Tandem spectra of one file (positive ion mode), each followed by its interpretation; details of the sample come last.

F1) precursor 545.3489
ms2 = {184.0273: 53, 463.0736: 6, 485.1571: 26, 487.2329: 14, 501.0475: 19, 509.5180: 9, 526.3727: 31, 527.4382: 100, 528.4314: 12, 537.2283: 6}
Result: Tentative composition C31H50N2O4P+. This ion alone may not settle the call. Observed at 6.3 min.

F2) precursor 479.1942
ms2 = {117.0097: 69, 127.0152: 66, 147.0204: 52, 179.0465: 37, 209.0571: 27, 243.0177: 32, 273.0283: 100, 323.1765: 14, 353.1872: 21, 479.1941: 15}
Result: Ion C21H37O8P2+, likely [M+H]+ of C21H36O8P2; structure open. Estimated probability 0.81. Observed at 6.6 min.
Peak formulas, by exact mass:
  127.0152 = C2H8O4P+
  147.0204 = C5H8O3P+
  179.0465 = C6H12O4P+
  209.0571 = C7H14O5P+
  243.0177 = C6H13O6P2+
  273.0283 = C7H15O7P2+
  323.1765 = C18H28O3P+
  353.1872 = C19H30O4P+
  479.1941 = C21H37O8P2+ precursor
Chance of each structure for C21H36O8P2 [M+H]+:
  COP(=O)(OC)OCC1(CO)COP(Oc2ccc(C(C)(C)C)cc2C(C)(C)C)OC1 (in silico): 13%
  none of these: 87%

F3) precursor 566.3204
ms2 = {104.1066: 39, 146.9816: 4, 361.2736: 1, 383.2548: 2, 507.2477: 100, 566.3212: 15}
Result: Likely the lipid LPC 20:4 (C28H50NO7P, [M+Na]+). Estimated probability 0.89. Observed at 6.6 min.
Peak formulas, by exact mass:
  104.1066 = C5H14NO+
  146.9816 = C2H5NaO4P+
  507.2477 = C25H41NaO7P+
  566.3212 = C28H50NNaO7P+ precursor

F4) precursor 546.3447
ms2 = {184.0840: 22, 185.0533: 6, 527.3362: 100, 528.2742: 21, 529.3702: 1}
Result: Tentatively the lipid LPC 20:4 (C28H50NO7P, [M+H]+). The selected precursor is its M+2 isotope peak. Estimated probability 0.53. Observed at 6.6 min.

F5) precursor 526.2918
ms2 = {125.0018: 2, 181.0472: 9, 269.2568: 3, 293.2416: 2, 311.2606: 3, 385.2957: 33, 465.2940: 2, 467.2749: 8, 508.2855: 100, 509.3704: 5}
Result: Tentative composition C30H36N7O2+. This scan alone may not settle the call. Observed at 6.7 min.

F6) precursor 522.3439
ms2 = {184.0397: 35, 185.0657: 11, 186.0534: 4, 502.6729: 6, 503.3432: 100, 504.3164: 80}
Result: Tentative composition C26H51NO7P+. The selected precursor is its M+2 isotope peak. Observed at 6.8 min.

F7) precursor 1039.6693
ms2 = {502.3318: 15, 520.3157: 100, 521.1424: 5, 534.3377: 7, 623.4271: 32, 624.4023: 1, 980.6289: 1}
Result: Tentative composition C52H101N2O14P2+. This scan alone may not settle the call. Some main peaks are unassigned, so the spectrum may be mixed. Observed at 6.8 min.

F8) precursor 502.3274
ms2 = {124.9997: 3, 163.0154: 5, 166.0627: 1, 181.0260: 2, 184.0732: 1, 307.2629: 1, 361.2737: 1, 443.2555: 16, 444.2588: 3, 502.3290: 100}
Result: Tentative composition C26H49NO6P+. Estimated probability 0.88. Observed at 6.8 min.
Peak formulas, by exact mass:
  124.9997 = C2H6O4P+
  163.0154 = C5H8O4P+
  166.0627 = C5H13NO3P+
  181.0260 = C5H10O5P+
  184.0732 = C5H15NO4P+
  361.2737 = C23H37O3+
  443.2555 = C23H40O6P+
  502.3290 = C26H49NO6P+ precursor

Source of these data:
Source: Homo sapiens
Instrument: LTQ Velos ETD
Sample: clinical group: undiagnosed disease network participant (proband or relative); method: LC-MS/MS lipidomics positive mode; material: blood plasma
Title: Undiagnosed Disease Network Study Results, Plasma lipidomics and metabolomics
